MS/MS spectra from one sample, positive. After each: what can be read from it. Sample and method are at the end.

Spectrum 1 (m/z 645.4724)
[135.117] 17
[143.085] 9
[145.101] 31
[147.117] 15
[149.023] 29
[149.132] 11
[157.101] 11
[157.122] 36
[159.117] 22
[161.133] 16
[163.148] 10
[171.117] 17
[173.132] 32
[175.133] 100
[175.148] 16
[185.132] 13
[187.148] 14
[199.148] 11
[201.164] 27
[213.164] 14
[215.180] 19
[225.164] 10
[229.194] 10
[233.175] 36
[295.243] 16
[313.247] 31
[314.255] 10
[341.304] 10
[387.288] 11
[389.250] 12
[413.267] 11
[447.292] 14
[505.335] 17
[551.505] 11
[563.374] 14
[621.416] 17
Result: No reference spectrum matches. No confident formula. Small ions: 163.148 C12H19+, 161.133 C12H17+, 159.117 C12H15+, 157.101 C12H13+, 147.117 C11H15+, 145.101 C11H13+, 135.117 C10H15+. Retention time: 3755 s.

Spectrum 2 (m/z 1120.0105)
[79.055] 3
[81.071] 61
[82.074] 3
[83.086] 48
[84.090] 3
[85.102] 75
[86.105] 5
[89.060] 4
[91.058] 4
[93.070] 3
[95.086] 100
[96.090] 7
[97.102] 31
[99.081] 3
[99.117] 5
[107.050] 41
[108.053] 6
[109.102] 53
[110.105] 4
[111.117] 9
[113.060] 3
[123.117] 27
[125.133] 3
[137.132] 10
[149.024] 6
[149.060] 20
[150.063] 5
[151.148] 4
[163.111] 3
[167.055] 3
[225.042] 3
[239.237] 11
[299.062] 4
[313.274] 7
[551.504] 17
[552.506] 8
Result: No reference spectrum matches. No confident formula. Small ions: 123.117 C9H15+, 111.117 C8H15+, 109.102 C8H13+, 107.050 C7H7O+, 99.117 C7H15+, 97.102 C7H13+, 95.086 C7H11+, 85.102 C6H13+, 83.086 C6H11+, 81.071 C6H9+. Retention time: 3756 s.

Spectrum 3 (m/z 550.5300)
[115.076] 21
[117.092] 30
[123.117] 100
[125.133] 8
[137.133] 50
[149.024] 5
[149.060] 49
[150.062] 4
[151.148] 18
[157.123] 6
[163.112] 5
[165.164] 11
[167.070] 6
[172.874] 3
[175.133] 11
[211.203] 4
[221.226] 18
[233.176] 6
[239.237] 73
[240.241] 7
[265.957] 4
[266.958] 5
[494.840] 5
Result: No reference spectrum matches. No confident formula. Small ions: 163.112 C11H15O+, 157.123 C9H17O2+, 151.148 C11H19+, 137.133 C10H17+, 125.133 C9H17+, 123.117 C9H15+, 117.092 C6H13O2+, 115.076 C6H11O2+. Retention time: 3756 s.

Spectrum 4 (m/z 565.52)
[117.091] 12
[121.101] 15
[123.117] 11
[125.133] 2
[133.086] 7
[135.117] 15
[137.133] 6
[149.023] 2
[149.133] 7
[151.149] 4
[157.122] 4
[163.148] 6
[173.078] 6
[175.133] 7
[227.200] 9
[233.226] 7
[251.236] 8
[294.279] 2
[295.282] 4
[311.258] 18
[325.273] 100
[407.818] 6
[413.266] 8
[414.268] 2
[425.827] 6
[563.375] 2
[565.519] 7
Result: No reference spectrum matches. No confident formula. Small ions: 163.148 C12H19+, 149.133 C11H17+, 137.133 C10H17+, 135.117 C10H15+, 123.117 C9H15+, 121.101 C9H13+, 117.091 C6H13O2+. Retention time: 3757 s.

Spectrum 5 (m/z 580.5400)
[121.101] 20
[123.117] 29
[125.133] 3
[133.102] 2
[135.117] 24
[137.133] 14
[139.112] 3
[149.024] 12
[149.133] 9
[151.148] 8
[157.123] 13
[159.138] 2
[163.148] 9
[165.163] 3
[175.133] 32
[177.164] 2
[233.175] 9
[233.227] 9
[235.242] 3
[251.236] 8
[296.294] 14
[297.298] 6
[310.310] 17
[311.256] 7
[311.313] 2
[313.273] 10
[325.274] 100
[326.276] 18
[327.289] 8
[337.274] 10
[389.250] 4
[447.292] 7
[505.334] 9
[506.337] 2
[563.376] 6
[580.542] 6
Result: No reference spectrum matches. No confident formula. Small ions: 151.148 C11H19+, 149.133 C11H17+, 137.133 C10H17+, 135.117 C10H15+, 123.117 C9H15+, 121.101 C9H13+. Retention time: 3757 s.

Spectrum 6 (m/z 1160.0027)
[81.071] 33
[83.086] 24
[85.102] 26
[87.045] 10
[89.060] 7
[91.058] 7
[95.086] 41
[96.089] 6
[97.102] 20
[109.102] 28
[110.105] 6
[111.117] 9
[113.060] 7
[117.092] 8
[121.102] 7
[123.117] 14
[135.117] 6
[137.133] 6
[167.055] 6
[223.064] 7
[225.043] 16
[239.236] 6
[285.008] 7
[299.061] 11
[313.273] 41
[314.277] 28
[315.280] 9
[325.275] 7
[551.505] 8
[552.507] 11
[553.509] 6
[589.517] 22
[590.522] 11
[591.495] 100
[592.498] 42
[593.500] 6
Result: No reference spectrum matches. No confident formula. Small ions: 137.133 C10H17+, 123.117 C9H15+, 121.102 C9H13+, 117.092 C6H13O2+, 113.060 C6H9O2+, 111.117 C8H15+, 109.102 C8H13+, 97.102 C7H13+, 95.086 C7H11+, 89.060 C4H9O2+, 87.045 C4H7O2+, 85.102 C6H13+, 83.086 C6H11+, 81.071 C6H9+. Retention time: 3757 s.

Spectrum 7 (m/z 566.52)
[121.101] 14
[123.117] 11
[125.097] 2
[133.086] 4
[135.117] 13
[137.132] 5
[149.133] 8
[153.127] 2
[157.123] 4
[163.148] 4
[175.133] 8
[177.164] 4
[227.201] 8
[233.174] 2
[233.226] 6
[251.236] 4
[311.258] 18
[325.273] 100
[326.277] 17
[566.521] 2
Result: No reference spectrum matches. No confident formula. Small ions: 149.133 C11H17+, 135.117 C10H15+, 123.117 C9H15+, 121.101 C9H13+. Retention time: 3757 s.

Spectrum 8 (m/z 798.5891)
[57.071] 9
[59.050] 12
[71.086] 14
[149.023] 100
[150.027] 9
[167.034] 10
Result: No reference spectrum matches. No confident formula. Small ions: 71.086 C5H11+, 59.050 C3H7O+. Retention time: 3757 s.

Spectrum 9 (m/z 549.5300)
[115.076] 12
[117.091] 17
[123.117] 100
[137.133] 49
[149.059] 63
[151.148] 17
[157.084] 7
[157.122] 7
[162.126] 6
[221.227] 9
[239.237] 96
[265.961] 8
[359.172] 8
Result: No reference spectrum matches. No confident formula. Small ions: 151.148 C11H19+, 137.133 C10H17+, 123.117 C9H15+, 117.091 C6H13O2+, 115.076 C6H11O2+. Retention time: 3759 s.

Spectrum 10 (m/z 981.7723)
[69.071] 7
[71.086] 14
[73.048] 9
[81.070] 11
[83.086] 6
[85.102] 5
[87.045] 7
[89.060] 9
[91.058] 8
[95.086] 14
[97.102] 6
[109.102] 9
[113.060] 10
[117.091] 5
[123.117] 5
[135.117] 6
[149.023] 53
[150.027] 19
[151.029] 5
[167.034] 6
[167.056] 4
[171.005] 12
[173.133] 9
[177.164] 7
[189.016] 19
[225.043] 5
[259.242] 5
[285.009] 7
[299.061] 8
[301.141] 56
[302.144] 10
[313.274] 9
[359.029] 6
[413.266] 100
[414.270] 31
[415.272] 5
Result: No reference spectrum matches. No confident formula. Small ions: 113.060 C6H9O2+, 109.102 C8H13+, 97.102 C7H13+, 95.086 C7H11+, 89.060 C4H9O2+, 87.045 C4H7O2+, 83.086 C6H11+, 81.070 C6H9+, 71.086 C5H11+, 69.071 C5H9+. Retention time: 3759 s.

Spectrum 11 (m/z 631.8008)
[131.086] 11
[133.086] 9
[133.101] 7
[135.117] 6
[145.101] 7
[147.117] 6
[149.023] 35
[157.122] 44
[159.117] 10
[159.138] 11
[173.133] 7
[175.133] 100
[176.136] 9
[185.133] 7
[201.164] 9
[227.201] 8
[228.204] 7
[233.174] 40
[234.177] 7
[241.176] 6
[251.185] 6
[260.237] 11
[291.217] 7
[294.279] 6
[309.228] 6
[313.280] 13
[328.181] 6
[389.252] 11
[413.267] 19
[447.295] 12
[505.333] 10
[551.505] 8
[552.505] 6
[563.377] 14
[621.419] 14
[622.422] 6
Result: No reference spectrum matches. No confident formula. Small ions: 173.133 C13H17+, 147.117 C11H15+, 145.101 C11H13+, 135.117 C10H15+, 131.086 C10H11+. Retention time: 3761 s.

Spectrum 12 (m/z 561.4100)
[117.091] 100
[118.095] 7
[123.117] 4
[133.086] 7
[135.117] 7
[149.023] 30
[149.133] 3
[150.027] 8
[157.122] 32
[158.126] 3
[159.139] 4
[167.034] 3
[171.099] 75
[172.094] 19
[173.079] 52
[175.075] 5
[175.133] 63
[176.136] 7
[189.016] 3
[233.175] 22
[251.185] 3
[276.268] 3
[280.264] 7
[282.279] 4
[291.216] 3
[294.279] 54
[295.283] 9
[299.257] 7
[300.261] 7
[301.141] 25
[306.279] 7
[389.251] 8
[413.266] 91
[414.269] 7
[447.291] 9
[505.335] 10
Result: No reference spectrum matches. No confident formula. Small ions: 135.117 C10H15+, 117.091 C6H13O2+. Retention time: 3761 s.

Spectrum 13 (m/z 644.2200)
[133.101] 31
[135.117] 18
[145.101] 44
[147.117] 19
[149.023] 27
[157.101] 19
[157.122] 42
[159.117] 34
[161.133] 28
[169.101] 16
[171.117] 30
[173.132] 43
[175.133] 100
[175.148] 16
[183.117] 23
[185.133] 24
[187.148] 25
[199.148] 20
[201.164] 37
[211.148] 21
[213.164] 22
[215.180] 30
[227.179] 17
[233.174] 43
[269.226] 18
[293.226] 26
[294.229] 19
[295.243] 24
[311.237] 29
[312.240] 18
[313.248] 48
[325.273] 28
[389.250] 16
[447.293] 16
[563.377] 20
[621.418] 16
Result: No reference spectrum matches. No confident formula. Small ions: 169.101 C13H13+, 161.133 C12H17+, 157.101 C12H13+, 147.117 C11H15+, 135.117 C10H15+. Retention time: 3761 s.

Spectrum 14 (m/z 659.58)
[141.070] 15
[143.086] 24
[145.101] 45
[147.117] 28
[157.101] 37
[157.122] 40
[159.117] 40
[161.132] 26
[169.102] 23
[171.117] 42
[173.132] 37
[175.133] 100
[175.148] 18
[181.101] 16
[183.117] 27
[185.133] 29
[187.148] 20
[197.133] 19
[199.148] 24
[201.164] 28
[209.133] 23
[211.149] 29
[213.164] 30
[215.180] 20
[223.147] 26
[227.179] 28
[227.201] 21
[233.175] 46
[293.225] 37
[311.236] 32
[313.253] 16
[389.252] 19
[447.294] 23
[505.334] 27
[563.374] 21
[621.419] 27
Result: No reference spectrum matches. No confident formula. Small ions: 169.102 C13H13+, 157.101 C12H13+, 147.117 C11H15+, 145.101 C11H13+, 143.086 C11H11+. Retention time: 3762 s.

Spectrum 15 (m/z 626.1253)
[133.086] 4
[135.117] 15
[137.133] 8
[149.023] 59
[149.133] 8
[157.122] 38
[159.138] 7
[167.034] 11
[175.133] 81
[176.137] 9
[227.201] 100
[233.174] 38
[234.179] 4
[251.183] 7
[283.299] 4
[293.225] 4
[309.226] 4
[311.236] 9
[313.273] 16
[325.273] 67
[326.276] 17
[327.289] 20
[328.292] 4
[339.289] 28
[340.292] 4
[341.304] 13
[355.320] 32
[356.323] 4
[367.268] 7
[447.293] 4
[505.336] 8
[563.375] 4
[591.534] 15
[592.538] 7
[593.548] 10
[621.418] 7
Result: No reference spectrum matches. No confident formula. Small ions: 149.133 C11H17+, 137.133 C10H17+, 135.117 C10H15+. Retention time: 3763 s.

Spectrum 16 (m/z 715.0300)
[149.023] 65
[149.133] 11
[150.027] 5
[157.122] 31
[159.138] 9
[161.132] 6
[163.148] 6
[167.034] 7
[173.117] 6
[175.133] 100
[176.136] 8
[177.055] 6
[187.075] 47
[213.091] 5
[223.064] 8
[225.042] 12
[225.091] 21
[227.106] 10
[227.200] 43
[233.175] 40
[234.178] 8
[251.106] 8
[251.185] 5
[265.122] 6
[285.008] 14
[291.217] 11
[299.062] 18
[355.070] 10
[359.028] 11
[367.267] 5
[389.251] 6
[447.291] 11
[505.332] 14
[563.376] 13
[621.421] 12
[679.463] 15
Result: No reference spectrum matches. No confident formula. Small ions: 163.148 C12H19+, 149.133 C11H17+. Retention time: 3763 s.

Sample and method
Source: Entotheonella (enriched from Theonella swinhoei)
Acquired on: Q Exactive
Preparation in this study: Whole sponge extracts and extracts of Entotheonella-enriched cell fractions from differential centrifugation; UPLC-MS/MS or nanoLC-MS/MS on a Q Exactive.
Study design: Extracts of the marine sponge Theonella swinhoei (yellow chemotype) were compared with extracts of Entotheonella-enriched cell fractions obtained by differential centrifugation. The aim was to show which sponge natural products are associated with the Entotheonella symbiont.
Data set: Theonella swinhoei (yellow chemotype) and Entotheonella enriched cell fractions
